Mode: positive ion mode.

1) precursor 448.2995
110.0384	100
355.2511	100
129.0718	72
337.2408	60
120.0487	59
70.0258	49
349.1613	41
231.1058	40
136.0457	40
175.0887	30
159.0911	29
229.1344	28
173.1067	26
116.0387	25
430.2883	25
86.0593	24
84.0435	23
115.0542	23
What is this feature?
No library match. No confident formula. Precursor loses H2O to 430.2883. Low-mass fragments fit 173.1067 C11H13N2+, 159.0911 C10H11N2+, 115.0542 C9H7+, 86.0593 C4H8NO+. Often a marker: 159.0911 (tryptophan immonium); isomers are possible. tR 238 s.

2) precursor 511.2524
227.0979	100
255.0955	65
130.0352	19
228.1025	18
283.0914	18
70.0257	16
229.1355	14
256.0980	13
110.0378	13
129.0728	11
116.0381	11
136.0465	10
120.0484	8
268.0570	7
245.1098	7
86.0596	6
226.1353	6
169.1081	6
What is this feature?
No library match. No confident formula. Low-mass fragments fit 169.1081 C7H13N4O+, 86.0596 C4H8NO+. tR 219 s.

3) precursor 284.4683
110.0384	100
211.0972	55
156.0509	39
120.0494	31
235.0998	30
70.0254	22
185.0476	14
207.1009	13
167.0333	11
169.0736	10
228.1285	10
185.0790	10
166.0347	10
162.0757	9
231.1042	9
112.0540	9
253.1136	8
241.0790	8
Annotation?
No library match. No confident formula. tR 236 s.

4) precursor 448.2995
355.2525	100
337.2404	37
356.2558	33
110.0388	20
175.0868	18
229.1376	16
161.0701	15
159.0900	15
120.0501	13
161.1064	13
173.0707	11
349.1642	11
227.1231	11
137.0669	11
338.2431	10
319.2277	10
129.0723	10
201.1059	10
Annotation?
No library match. No confident formula. tR 241 s.

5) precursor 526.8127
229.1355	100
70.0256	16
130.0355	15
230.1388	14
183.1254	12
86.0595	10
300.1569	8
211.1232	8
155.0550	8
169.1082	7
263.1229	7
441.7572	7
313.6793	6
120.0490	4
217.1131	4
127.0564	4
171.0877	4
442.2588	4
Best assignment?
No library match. No confident formula. Low-mass fragments fit 169.1082 C7H13N4O+, 86.0595 C4H8NO+. tR 196 s.

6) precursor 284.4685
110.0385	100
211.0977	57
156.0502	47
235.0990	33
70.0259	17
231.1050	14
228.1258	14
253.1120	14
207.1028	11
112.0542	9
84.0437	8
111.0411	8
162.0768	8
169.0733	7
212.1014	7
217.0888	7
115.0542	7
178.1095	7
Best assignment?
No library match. No confident formula. Low-mass fragments fit 84.0437 C4H6NO+. tR 241 s.

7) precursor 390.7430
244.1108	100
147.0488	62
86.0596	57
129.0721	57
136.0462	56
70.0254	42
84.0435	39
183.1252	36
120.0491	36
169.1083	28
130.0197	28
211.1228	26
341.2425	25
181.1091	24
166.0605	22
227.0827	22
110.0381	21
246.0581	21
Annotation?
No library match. No confident formula. Low-mass fragments fit 169.1083 C7H13N4O+, 86.0596 C4H8NO+. tR 155 s.

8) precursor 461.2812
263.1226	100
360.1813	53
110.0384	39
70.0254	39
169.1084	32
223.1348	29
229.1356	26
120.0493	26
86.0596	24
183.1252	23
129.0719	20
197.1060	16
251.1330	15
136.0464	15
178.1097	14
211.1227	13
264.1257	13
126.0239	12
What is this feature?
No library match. No confident formula. Low-mass fragments fit 169.1084 C7H13N4O+, 86.0596 C4H8NO+. tR 165 s.

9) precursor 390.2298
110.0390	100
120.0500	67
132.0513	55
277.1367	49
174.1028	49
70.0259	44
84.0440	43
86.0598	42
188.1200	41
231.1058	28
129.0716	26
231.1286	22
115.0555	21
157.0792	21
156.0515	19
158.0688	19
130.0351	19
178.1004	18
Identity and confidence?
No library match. No confident formula. Low-mass fragments fit 86.0598 C4H8NO+, 84.0440 C4H6NO+. Often a marker: 84.0440 (glutamate or glutamine fragment); isomers are possible. tR 233 s.

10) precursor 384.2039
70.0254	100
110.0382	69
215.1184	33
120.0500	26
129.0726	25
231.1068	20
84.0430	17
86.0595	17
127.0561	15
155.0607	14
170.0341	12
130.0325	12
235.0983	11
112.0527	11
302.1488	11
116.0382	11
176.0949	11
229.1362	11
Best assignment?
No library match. No confident formula. Low-mass fragments fit 86.0595 C4H8NO+. tR 209 s.

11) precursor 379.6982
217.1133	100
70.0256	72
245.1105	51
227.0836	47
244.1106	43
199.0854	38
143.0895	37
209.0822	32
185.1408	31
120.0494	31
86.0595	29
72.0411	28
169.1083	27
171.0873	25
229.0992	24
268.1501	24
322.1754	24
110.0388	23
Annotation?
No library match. No confident formula. Low-mass fragments fit 171.0873 C6H11N4O2+, 169.1083 C7H13N4O+, 86.0595 C4H8NO+. tR 185 s.

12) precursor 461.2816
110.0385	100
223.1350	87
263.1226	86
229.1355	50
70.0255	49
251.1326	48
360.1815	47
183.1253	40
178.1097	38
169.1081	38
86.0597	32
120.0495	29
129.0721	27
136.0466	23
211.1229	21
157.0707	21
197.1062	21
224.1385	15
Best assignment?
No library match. No confident formula. Low-mass fragments fit 169.1081 C7H13N4O+, 86.0597 C4H8NO+. tR 163 s.

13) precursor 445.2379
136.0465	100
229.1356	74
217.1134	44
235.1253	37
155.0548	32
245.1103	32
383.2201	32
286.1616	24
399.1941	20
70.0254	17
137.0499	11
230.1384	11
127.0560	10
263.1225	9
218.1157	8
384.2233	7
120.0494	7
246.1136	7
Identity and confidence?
Likely magnesium adduct ion: MgC17H38N2O8Na+. Confidence 0.53. tR 201 s.

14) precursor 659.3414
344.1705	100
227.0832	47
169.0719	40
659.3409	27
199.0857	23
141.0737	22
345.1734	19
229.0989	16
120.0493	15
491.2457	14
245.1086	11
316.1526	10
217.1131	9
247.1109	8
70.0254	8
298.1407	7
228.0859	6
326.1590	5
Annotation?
Best ion formula, uncertain: C32H47N6O9+. The call may need more than this one scan. Confidence 0.66. tR 176 s.
Candidates for C32H46N6O9 [M+H]+, with the chance of each: CC(N)C(=O)N1CCCC1C(=O)NC(Cc1ccccc1)C(=O)N1CCCC1C(=O)NC(CCC(=O)O)C(=O)NC(C(=O)O)C(C)C (in silico): 15% | something else: 85%
Peaks: 169.0719: C6H9N4O2+ | 199.0857: C12H11N2O+ | 245.1086: C5H17N4O7+ | 247.1109: C18H15O+ | 298.1407: C13H20N3O5+ | 326.1590: C16H24NO6+ | 491.2457: C19H35N6O9+ | 659.3409: C32H47N6O9+ (precursor)

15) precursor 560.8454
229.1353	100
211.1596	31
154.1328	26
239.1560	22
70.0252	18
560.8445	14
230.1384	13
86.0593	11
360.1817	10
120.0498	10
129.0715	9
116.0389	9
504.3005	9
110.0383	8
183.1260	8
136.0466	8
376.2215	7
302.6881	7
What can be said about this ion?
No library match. No confident formula. Low-mass fragments fit 86.0593 C4H8NO+. tR 228 s.

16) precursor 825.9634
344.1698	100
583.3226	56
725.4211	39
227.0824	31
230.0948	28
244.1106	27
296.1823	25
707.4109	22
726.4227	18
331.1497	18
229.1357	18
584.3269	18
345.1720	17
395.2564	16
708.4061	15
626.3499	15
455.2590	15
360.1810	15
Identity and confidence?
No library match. No confident formula. tR 212 s.

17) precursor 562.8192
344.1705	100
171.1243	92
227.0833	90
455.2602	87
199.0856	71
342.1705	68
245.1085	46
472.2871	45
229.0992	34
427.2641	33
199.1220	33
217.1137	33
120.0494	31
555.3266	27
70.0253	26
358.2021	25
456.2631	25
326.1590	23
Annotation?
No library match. No confident formula. tR 203 s.

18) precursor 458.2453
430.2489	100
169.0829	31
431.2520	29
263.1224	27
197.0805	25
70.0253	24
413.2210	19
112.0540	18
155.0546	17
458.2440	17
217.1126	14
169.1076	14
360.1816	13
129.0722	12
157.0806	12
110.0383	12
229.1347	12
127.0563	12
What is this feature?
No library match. No confident formula. Precursor loses CO to 430.2489. Low-mass fragments fit 169.1076 C7H13N4O+. tR 169 s.

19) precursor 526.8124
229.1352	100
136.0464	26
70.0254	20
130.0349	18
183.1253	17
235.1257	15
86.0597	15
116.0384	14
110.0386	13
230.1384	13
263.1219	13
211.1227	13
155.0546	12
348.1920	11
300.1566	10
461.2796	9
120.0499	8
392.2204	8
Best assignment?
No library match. No confident formula. Low-mass fragments fit 86.0597 C4H8NO+. tR 197 s.

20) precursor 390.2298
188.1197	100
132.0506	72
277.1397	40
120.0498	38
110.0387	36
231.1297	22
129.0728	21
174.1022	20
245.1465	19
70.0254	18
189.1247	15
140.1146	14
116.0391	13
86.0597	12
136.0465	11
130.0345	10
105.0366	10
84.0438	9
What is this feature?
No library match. No confident formula. Low-mass fragments fit 174.1022 C10H12N3+, 86.0597 C4H8NO+, 84.0438 C4H6NO+. tR 227 s.

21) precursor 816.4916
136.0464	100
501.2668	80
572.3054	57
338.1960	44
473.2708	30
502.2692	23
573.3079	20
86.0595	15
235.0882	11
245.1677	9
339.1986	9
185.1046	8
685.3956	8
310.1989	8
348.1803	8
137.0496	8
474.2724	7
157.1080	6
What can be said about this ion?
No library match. No confident formula. Low-mass fragments fit 157.1080 C6H13N4O+, 86.0595 C4H8NO+. tR 239 s.

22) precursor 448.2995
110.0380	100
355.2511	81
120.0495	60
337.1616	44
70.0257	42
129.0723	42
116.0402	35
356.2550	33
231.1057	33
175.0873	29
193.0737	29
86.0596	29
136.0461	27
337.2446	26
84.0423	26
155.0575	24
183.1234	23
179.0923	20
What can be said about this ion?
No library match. No confident formula. Low-mass fragments fit 86.0596 C4H8NO+. tR 242 s.

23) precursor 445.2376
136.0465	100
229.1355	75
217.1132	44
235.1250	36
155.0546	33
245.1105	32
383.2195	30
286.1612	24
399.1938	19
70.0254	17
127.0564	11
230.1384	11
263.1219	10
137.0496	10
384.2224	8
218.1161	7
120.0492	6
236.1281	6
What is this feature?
Likely magnesium adduct ion: MgC17H38N2O8Na+. Confidence 0.53. tR 200 s.

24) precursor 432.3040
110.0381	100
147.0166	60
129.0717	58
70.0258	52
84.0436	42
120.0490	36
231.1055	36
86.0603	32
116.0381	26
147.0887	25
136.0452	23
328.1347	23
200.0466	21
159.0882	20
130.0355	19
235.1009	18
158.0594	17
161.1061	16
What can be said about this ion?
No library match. No confident formula. Low-mass fragments fit 86.0603 C4H8NO+, 84.0436 C4H6NO+. Often a marker: 84.0436 (glutamate or glutamine fragment); isomers are possible. tR 235 s.

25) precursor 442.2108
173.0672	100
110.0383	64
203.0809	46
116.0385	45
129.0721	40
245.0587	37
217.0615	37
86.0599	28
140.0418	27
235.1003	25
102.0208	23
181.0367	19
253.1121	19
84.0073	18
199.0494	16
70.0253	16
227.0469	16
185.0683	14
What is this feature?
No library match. No confident formula. Low-mass fragments fit 86.0599 C4H8NO+, 84.0073 C3H2NO2+. tR 152 s.

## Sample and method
Source: Paenibacillus
Mass spectrometer: impact HD
Run details: treatment: coffee extract; medium: BHI; material: bacterial culture extract; time: 48 h
Data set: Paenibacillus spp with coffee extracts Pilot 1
Keywords: Paenibacillus, Coffee
